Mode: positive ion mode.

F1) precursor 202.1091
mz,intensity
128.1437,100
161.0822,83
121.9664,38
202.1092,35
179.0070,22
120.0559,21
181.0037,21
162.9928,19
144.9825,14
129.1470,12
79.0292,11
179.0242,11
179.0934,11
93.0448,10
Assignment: Composition C10H12N5+; not identified further. A better scan would help confirm this. Much of the strong signal is not assigned to this ion. It comes off at 494 s.

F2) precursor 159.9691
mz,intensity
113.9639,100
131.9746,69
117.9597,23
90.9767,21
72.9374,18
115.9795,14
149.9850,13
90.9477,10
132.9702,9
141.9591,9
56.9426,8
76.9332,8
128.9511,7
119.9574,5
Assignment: Likely inorganic or metal-containing ion. It comes off at 501 s.

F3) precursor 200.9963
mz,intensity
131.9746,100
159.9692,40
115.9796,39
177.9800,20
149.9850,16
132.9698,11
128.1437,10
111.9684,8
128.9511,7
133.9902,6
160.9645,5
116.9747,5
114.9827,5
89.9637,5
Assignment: Likely inorganic or metal-containing ion. It comes off at 502 s.

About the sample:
Species: Homo sapiens
Instrument: Q Exactive
Study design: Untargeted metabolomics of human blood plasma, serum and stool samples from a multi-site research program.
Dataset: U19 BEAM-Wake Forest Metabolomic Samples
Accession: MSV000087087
